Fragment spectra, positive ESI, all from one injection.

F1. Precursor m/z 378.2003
[70.0649,189] (C4H8N+)
[86.0969,335] (C5H12N+)
[115.0824,146]
[120.0873,90]
[130.0517,77]
[131.0933,77]
[151.0601,93] (C5H11O5+)
[157.0584,260]
[159.0681,93]
[167.0847,327] (C13H11+)
[176.0766,82]
[183.1495,135] (C10H19N2O+ (loss of C9H9NO4))
[184.0727,117] (C7H10N3O3+ (loss of C12H18O2))
[195.0788,215]
[203.0637,170]
[204.0549,77]
[212.1051,258]
[215.1275,93] (C11H19O4+ (loss of C8H9N3O))
[217.1329,90] (C13H17N2O+ (loss of C6H11NO4))
[227.1103,93]
[228.0085,82]
[229.1509,999]
[236.1478,77] (C10H22NO5+ (loss of C9H6N2))
[239.1392,197] (C12H19N2O3+ (loss of C7H9NO2))
[244.1528,93] (C12H22NO4+ (loss of C7H6N2O))
[255.0710,88]
[263.1477,151]
[264.1267,128]
[288.1931,80]
[293.1103,80] (C14H17N2O5+ (loss of C5H11N))
[307.0049,85]
[307.1837,96]
[309.1507,80]
[316.1634,112] (C17H22N3O3+ (loss of C2H6O2))
[326.1759,82]
[343.2171,88]
Call: Best ion formula, uncertain: C19H28N3O5+. A better scan would help confirm this. tR 156 s.

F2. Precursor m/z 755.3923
[86.0945,83] (C5H12N+)
[167.0818,61] (C8H11N2O2+)
[184.1090,140] (C8H14N3O2+)
[195.0742,76]
[203.0651,93]
[212.1030,758] (C9H14N3O3+)
[213.1049,105]
[229.1541,999]
[230.1565,137]
[264.1237,33]
[300.1128,50]
[309.1480,64]
[316.1470,87]
[325.1859,45]
[326.1718,43]
[343.1984,61]
[377.2176,37]
[413.2002,79]
[414.1873,38]
[422.2383,31]
[423.2263,39]
[440.2458,596]
[441.2544,116]
[442.2489,37]
[510.2350,35]
[527.2452,64]
Call: Ion C33H55N8O12+, likely [M+H]+ of C33H54N8O12; structure open. tR 156 s.

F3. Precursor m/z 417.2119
[70.0659,74] (C4H8N+)
[86.0991,62]
[100.0479,38]
[110.0735,42]
[115.0367,79]
[120.0830,194]
[121.0823,44]
[127.0866,375] (C6H11N2O+)
[128.0895,37]
[129.1086,39]
[155.0815,999] (C7H11N2O2+)
[156.0838,43]
[175.1224,38]
[183.1411,43]
[202.1064,74] (C9H16NO4+)
[203.1112,37]
[211.1449,39]
[213.8115,37]
[215.1371,50] (C10H19N2O3+)
[216.1227,222] (C10H18NO4+)
[217.1310,145]
[224.1296,39]
[233.0824,38]
[246.1248,37]
[254.1593,39]
[263.1366,125]
[264.1472,47]
[274.1606,40] (C20H20N+ (loss of CH9N3O5))
[284.1606,35]
[287.1339,42] (C11H19N4O5+ (loss of C10H10))
[289.0107,58]
[302.1471,47] (C16H20N3O3+ (loss of C5H9NO2))
[303.1642,42] (C12H23N4O5+ (loss of C9H6))
[321.1817,44] (C17H25N2O4+ (loss of C4H4N2O))
[333.1952,38]
[375.1870,38]
Call: Ion C21H29N4O5+, likely [M+H]+ of C21H28N4O5; structure open. A better scan would help confirm this. tR 150 s.
Possible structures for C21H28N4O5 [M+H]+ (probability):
  NCC(=O)N1CCCC1C(=O)NC(Cc1ccccc1)C(=O)N1CCCC1C(=O)O (in silico): 0.12
  something else: 0.88

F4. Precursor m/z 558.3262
[167.1183,62] (C9H15N2O+)
[171.1473,107]
[195.1137,51] (C10H15N2O2+)
[196.1179,37]
[199.1438,44] (C10H19N2O2+)
[201.1218,36]
[202.1384,40]
[247.1283,49] (C10H19N2O5+)
[263.1398,999] (C14H19N2O3+)
[264.1411,166]
[296.2014,31]
[327.2068,39]
[360.1909,941]
[361.1979,172] (C21H29O5+ (loss of C8H15N5O))
Call: [M+H]+ of C29H43N5O6; probably CC(C)C(N)C(=O)NC(C(=O)N1CCCC1C(=O)N1CCCC1C(=O)NC(Cc1ccccc1)C(=O)O)C(C)C or a near isomer. tR 165 s.
Possible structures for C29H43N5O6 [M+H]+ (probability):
  CC(C)C(N)C(=O)NC(C(=O)N1CCCC1C(=O)N1CCCC1C(=O)NC(Cc1ccccc1)C(=O)O)C(C)C: 0.76
  something else: 0.24

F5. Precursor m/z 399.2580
[70.0772,70]
[72.0780,60]
[84.0355,53]
[86.0930,157]
[114.0951,72]
[116.0712,70] (C5H10NO2+)
[118.0712,80]
[143.1291,58] (C6H15N4+)
[151.0835,65]
[163.0804,58]
[167.0851,70] (C13H11+)
[169.0880,65]
[172.1153,75]
[183.1483,278] (C10H19N2O+)
[185.1380,55] (C8H17N4O+)
[190.0802,104] (C6H12N3O4+)
[194.1175,55] (C11H16NO2+)
[201.1244,94] (C9H17N2O3+ (loss of C10H18N2O2))
[209.0934,63] (C10H13N2O3+ (loss of C9H22N2O2))
[211.1084,65] (C10H15N2O3+ (loss of C9H20N2O2))
[213.1167,80]
[215.1447,82] (C15H19O+ (loss of C4H16N4O4))
[217.1327,65] (C13H17N2O+ (loss of C6H18N2O4))
[221.0917,99]
[227.1068,77]
[229.1539,999] (C11H21N2O3+ (loss of C8H14N2O2))
[230.1616,164]
[244.1584,101]
[251.0993,60]
[254.1589,55]
[259.1523,77] (C13H23O5+ (loss of C6H12N4))
[278.1508,58]
[301.1361,65]
[357.1721,72]
[360.1296,68]
[369.7245,72]
Call: Best ion formula, uncertain: C19H35N4O5+. A better scan would help confirm this. tR 144 s.
Possible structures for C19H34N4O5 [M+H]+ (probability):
  CCC(C)C(NC(=O)C1CCCN1C(=O)C(NC(=O)C(C)N)C(C)C)C(=O)O: 0.11
  something else: 0.89

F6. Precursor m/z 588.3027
[70.0738,113]
[181.0995,86] (C14H13+)
[189.1236,96] (C8H17N2O3+)
[197.1220,156]
[199.1070,159] (C9H15N2O3+)
[200.1081,110] (C13H14NO+)
[205.1034,96] (C16H13+)
[211.1242,126] (C14H15N2+)
[217.1366,216]
[219.1286,100]
[223.1476,96] (C17H19+)
[226.1378,113] (C7H20N3O5+)
[227.1085,219] (C15H15O2+)
[228.0686,116]
[229.1186,246] (C10H17N2O4+)
[235.1693,120] (C15H23O2+)
[245.1298,136]
[249.1046,100] (C16H13N2O+)
[252.1206,120]
[263.1333,149] (C9H19N4O5+)
[267.1239,100]
[277.0810,100]
[281.1136,86] (C13H17N2O5+)
[302.1104,159]
[337.2210,100]
[341.1772,100] (C21H25O4+)
[344.1812,999]
[345.1881,312]
[349.1413,116]
[362.1770,149]
[378.1605,110] (C13H24N5O8+)
[409.1982,96]
[467.6913,103]
[472.2237,100]
[491.2392,143] (C25H35N2O8+ (loss of C4H7N3))
[588.3045,133] (C29H42N5O8+ (precursor))
Call: Ion C29H42N5O8+, likely [M+H]+ of C29H41N5O8; structure open. A better scan would help confirm this. tR 167 s.

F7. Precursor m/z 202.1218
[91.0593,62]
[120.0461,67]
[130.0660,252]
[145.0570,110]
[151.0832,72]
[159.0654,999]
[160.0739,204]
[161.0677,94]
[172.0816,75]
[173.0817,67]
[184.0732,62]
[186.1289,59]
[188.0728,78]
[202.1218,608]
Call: Best ion formula, uncertain: C13H16NO+. A better scan would help confirm this. Some main peaks are unassigned, so the spectrum may be mixed. tR 173 s.

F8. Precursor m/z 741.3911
[127.0854,92] (C6H11N2O+)
[155.0829,488] (C7H11N2O2+)
[183.1474,400]
[184.0998,89]
[186.0944,94]
[207.1168,94] (C16H15+)
[209.1675,97]
[217.1366,150]
[229.1523,139]
[230.1148,999]
[231.1077,280]
[233.1214,89]
[239.0761,92]
[245.1259,105]
[252.1350,228] (C12H18N3O3+)
[253.1309,117]
[268.1674,122]
[285.1952,166]
[302.1527,114]
[337.2210,186]
[365.2206,488]
[366.2282,230]
[425.2777,105]
[440.2538,97]
[453.2484,97]
[460.9618,94]
[484.2933,422]
[485.2907,125]
[512.2899,405]
[513.2852,311]
[514.2771,172]
[541.7335,114]
[588.3141,89]
[594.3313,186]
[595.3121,175]
[741.3954,266] (C36H53N8O9+ (precursor))
Call: Best ion formula, uncertain: C36H53N8O9+. tR 163 s.
Possible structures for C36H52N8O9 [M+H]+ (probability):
  CCC(C)C(NC(=O)C1CCCN1C(=O)CNC(=O)C1CCCN1C(=O)C(N)Cc1ccccc1)C(=O)N1CCCC1C(=O)NC(CC(N)=O)C(=O)O: 0.22
  something else: 0.78

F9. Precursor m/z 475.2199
[86.0932,90]
[130.0664,90] (C9H8N+)
[144.1530,66]
[169.1266,95]
[170.0813,77] (C8H12NO3+)
[171.0776,342] (C7H11N2O3+)
[174.0527,64]
[175.1139,82] (C9H19OS+)
[182.1418,93]
[183.1497,154] (C10H19N2O+)
[185.1304,80]
[203.1093,64] (C10H19O2S+)
[210.0719,85]
[211.0748,74]
[211.1497,98]
[213.0852,98]
[215.1371,82] (C10H19N2O3+)
[219.0877,111]
[223.1156,77]
[227.1072,85]
[228.0111,66]
[229.1550,999] (C11H21N2O3+)
[230.1505,196] (C10H20N3O3+)
[232.0909,77]
[245.1352,80]
[247.0457,64] (C10H7N4O4+)
[251.1603,74]
[258.0457,77]
[264.1430,66]
[280.1357,69]
[293.0615,82]
[295.0837,72]
[378.1684,72]
[396.2159,80]
[418.2090,66]
[460.7838,87]
Call: Ion C20H35N4O7S+, likely [M+H]+ of C20H34N4O7S; structure open. A better scan would help confirm this. tR 150 s.

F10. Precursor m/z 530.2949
[70.0631,67]
[71.0697,86]
[86.0931,83]
[127.0853,194]
[130.0569,86]
[155.0810,359] (C7H11N2O2+)
[157.0567,86]
[163.0886,74]
[172.1071,62] (C7H14N3O2+)
[173.1036,74] (C6H13N4O2+)
[196.1031,62]
[199.0688,62]
[217.1381,178]
[225.1899,69]
[229.1544,999] (C11H21N2O3+)
[230.1585,58]
[231.1637,67]
[240.1711,62] (C12H22N3O2+)
[241.1599,62] (C17H21O+)
[243.1238,62]
[245.1301,120]
[252.1308,62] (C7H18N5O5+)
[256.1445,65] (C15H18N3O+)
[261.1058,88] (C10H17N2O6+)
[270.1435,67]
[285.1389,160] (C20H17N2+)
[321.1927,81]
[341.1890,74]
[353.6635,90]
[369.1935,88]
[370.6691,67]
[376.2139,65] (C21H30NO5+ (loss of C6H10N4O))
[383.2275,111]
[393.2141,60]
[397.1676,86] (C23H25O6+ (loss of C4H15N5))
[468.6568,62]
Call: [M+H]+ of C27H39N5O6; a weak lead is CCC(C)C(NC(=O)C1CCCN1C(=O)CNC(=O)C1CCCN1C(=O)C(N)Cc1ccccc1)C(=O)O or something close to it. A better scan would help confirm this. tR 156 s.
Possible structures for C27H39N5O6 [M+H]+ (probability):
  CCC(C)C(NC(=O)C1CCCN1C(=O)CNC(=O)C1CCCN1C(=O)C(N)Cc1ccccc1)C(=O)O: 0.29
  CC(C)CC(NC(=O)C1CCCN1C(=O)CNC(=O)C1CCCN1C(=O)C(N)Cc1ccccc1)C(=O)O (in silico): 0.07
  CCC(C)C(NC(=O)C1CCCN1C(=O)C(Cc1ccccc1)NC(=O)C1CCCN1C(=O)CN)C(=O)O: 0.03
  something else: 0.61

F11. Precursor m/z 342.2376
[70.0642,65] (C4H8N+)
[84.0789,63] (C5H10N+)
[86.0932,159]
[129.0942,67]
[130.0514,54] (C5H8NO3+)
[136.0733,57]
[140.1482,48]
[142.0771,55]
[145.0959,54] (C6H13N2O2+ (loss of C11H19NO2))
[152.1433,82] (C10H18N+ (loss of C7H14N2O4))
[170.1311,59]
[178.0550,67]
[183.1455,180]
[207.1168,48]
[209.1030,44]
[210.0719,46]
[211.0968,61] (C11H15O4+ (loss of C6H17N3))
[222.0162,40]
[229.1541,999] (C11H21N2O3+ (loss of C6H11NO))
[230.0944,42]
[230.1562,134]
[231.1596,36]
[239.0662,77]
[243.0744,54]
[244.1688,38]
[269.1238,57]
[293.1161,77]
[298.1575,73]
[319.1743,63]
[326.0780,36]
[328.1877,42]
[329.1584,36]
[335.1411,46]
Call: [M+H]+ of C17H31N3O4; a weak lead is diprotin A, CCC(C)C(N)C(=O)N1CCCC1C(=O)NC(C(=O)O)C(C)CC or something close to it. tR 150 s.
Possible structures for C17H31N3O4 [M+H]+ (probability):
  diprotin A, CCC(C)C(N)C(=O)N1CCCC1C(=O)NC(C(=O)O)C(C)CC: 0.34
  Ile-Pro-Leu, CCC(C)C(N)C(=O)N1CCCC1C(=O)NC(CC(C)C)C(=O)O: 0.04
  Leu-Pro-Ile, CCC(C)C(NC(=O)C1CCCN1C(=O)C(N)CC(C)C)C(=O)O: 0.03
  something else: 0.59

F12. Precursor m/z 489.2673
[116.0661,154]
[124.1455,70]
[136.0746,456] (C8H10NO+)
[147.0636,50]
[167.1513,91]
[171.1470,59]
[183.1491,619] (C10H19N2O+)
[184.1517,93]
[199.1262,59]
[211.1445,999] (C11H19N2O2+)
[212.1546,117]
[217.1329,227] (C13H17N2O+)
[229.1527,169] (C11H21N2O3+)
[233.1289,748] (C13H17N2O2+)
[234.1268,120] (C17H16N+)
[242.0419,52]
[245.1291,605] (C14H17N2O2+)
[246.1373,164]
[249.1138,52]
[261.1226,824] (C14H17N2O3+)
[263.1408,175]
[279.1317,342]
[280.1333,152]
[324.1586,52]
[341.1893,61]
[345.1924,56]
[364.9241,61]
[374.2213,88] (C24H28N3O+ (loss of CH9NO5))
[375.2259,52]
[376.1804,160]
[377.1889,68] (C23H25N2O3+ (loss of C2H12N2O3))
[388.2126,53] (C22H30NO5+ (loss of C3H7N3O))
[393.2205,52] (C24H29N2O3+ (loss of CH8N2O3))
[403.4809,56]
[466.5622,52]
[489.2741,90] (C25H37N4O6+ (precursor))
Call: [M+H]+ of C25H36N4O6; a weak lead is CC(C)CC(N)C(=O)N1CCCC1C(=O)NC(Cc1ccc(O)cc1)C(=O)N1CCCC1C(=O)O or something close to it. tR 150 s.
Possible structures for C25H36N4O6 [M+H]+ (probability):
  CC(C)CC(N)C(=O)N1CCCC1C(=O)NC(Cc1ccc(O)cc1)C(=O)N1CCCC1C(=O)O: 0.38
  CCC(C)C(N)C(=O)N1CCCC1C(=O)NC(Cc1ccc(O)cc1)C(=O)N1CCCC1C(=O)O (in silico): 0.06
  something else: 0.56

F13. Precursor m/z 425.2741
[70.0645,184] (C4H8N+)
[72.0836,104]
[84.0825,67] (C5H10N+)
[98.0561,111]
[99.0622,63]
[100.0735,119]
[146.9600,75]
[162.0730,61]
[165.1385,56] (C10H17N2+)
[167.1514,69]
[169.1311,351]
[183.1502,512] (C10H19N2O+)
[197.1268,395] (C10H17N2O2+)
[205.1128,56]
[211.1438,999] (C11H19N2O2+)
[212.1490,128]
[215.1367,245] (C10H19N2O3+)
[228.1171,67]
[236.0699,69]
[240.1221,63] (C12H18NO4+ (loss of C9H19N3O))
[245.1260,61] (C9H17N4O4+ (loss of C12H20O))
[249.9598,56]
[285.1178,52] (C11H17N4O5+ (loss of C10H20))
[286.9937,58]
[292.2112,90] (C14H30NO5+ (loss of C7H7N3))
[296.1579,73] (C14H22N3O4+ (loss of C7H15NO))
[299.8440,77]
[310.2095,209] (C16H28N3O3+ (loss of C5H9NO2))
[312.1942,61]
[314.0706,73]
[322.1650,58] (C17H24NO5+ (loss of C4H13N3))
[339.1960,61]
[363.2216,63]
[375.1872,58]
[387.1586,59]
[408.1680,54]
Call: Ion C21H37N4O5+, likely [M+H]+ of C21H36N4O5; structure open. A better scan would help confirm this. tR 152 s.
Possible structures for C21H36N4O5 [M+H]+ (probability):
  CC(C)CC(N)C(=O)N1CCCC1C(=O)NC(C(=O)N1CCCC1C(=O)O)C(C)C (in silico): 0.12
  CCC(C)C(N)C(=O)N1CCCC1C(=O)NC(C(=O)N1CCCC1C(=O)O)C(C)C (in silico): 0.04
  something else: 0.84

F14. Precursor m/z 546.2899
[70.0632,153]
[115.1254,52]
[116.0688,97]
[130.0662,45] (C9H8N+)
[136.0742,366]
[143.1168,140] (C7H15N2O+)
[153.0958,54]
[157.0886,45]
[159.0898,62]
[171.1167,55] (C13H15+)
[183.1494,49] (C10H19N2O+)
[197.1359,104]
[199.2036,47]
[202.0112,65]
[206.0995,55]
[213.1220,57] (C10H17N2O3+)
[215.1424,54] (C15H19O+)
[216.1008,68] (C13H14NO2+)
[226.0898,44] (C7H16NO7+)
[229.1213,161] (C15H17O2+)
[233.1281,999] (C13H17N2O2+)
[234.1304,153]
[235.1008,45]
[240.1808,52] (C11H22N5O+)
[260.1589,50] (C11H22N3O4+)
[261.1218,796]
[268.1626,89]
[274.1391,55] (C11H20N3O5+)
[275.1109,86]
[279.1330,201]
[280.1478,44] (C10H22N3O6+)
[344.1686,52]
[376.1834,127]
[379.1228,50] (C16H19N4O7+ (loss of C11H21N))
[475.2617,76]
[502.7306,52]
Call: Ion C27H40N5O7+, likely [M+H]+ of C27H39N5O7; structure open. A better scan would help confirm this. tR 146 s.
Possible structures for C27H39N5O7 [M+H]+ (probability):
  CC(N)C(=O)NC(C(=O)N1CCCC1C(=O)NC(Cc1ccc(O)cc1)C(=O)N1CCCC1C(=O)O)C(C)C: 0.45
  something else: 0.55

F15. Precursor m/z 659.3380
[86.0932,78]
[102.0534,72]
[118.0852,67] (C5H12NO2+)
[131.1153,61]
[141.1050,172]
[155.0821,67] (C7H11N2O2+)
[158.0519,57]
[169.0964,460] (C8H13N2O2+)
[199.1046,74] (C4H15N4O5+)
[200.1013,59]
[212.0908,59]
[217.1297,332] (C8H17N4O3+)
[227.1029,429]
[229.1224,286] (C15H17O2+)
[245.1161,229]
[247.1372,103] (C9H19N4O4+)
[253.0935,61]
[266.1566,65]
[278.8561,74]
[310.1404,59]
[316.1669,90]
[326.1800,101]
[344.1805,999]
[345.1925,145]
[347.1848,69]
[351.1033,69]
[360.1061,80]
[374.1458,59]
[376.1878,78]
[412.6874,67]
[439.2853,59]
[491.2420,175]
[492.2583,183]
[519.3160,67]
[641.3273,76] (C32H45N6O8+ (loss of H2O))
[659.3453,103] (C32H47N6O9+ (precursor))
Call: Ion C32H47N6O9+, likely [M+H]+ of C32H46N6O9; structure open. A better scan would help confirm this. tR 163 s.
Possible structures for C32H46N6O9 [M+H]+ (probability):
  CC(N)C(=O)N1CCCC1C(=O)NC(Cc1ccccc1)C(=O)N1CCCC1C(=O)NC(CCC(=O)O)C(=O)NC(C(=O)O)C(C)C (in silico): 0.21
  something else: 0.79

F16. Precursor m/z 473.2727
[120.0810,63] (C8H10N+)
[128.0457,46] (C4H6N3O2+)
[132.1020,81] (C6H14NO2+)
[159.0838,58]
[165.0968,58] (C4H13N4O3+)
[185.0660,65] (C6H9N4O3+)
[195.1576,65]
[204.1364,93]
[215.1270,70]
[216.9257,49]
[217.1333,700] (C13H17N2O+)
[218.1290,114] (C12H16N3O+)
[229.1534,999] (C11H21N2O3+)
[230.1543,95]
[231.1491,60] (C14H19N2O+)
[245.1250,74] (C9H17N4O4+)
[246.0607,134]
[247.0488,461]
[248.0577,100]
[249.0470,60]
[250.1906,49] (C14H24N3O+)
[261.1566,51]
[264.1420,51]
[288.1058,60]
[305.1418,58] (C17H21O5+ (loss of C8H16N4))
[326.1689,67]
[330.1642,104]
[339.2482,49]
[371.0978,83]
[376.2320,116]
[379.2090,107]
[459.1281,74]
Call: Ion C25H37N4O5+, likely [M+H]+ of C25H36N4O5; structure open. A better scan would help confirm this. tR 173 s.
Possible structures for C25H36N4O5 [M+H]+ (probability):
  CCC(C)C(NC(=O)C1CCCN1C(=O)C(Cc1ccccc1)NC(=O)C1CCCN1)C(=O)O (in silico): 0.14
  something else: 0.86

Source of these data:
Organism: Pseudomonas aeruginosa
MS platform: microTOF LC
Extract: ethyl acetate/methanol
Strain: PA14
Genotype: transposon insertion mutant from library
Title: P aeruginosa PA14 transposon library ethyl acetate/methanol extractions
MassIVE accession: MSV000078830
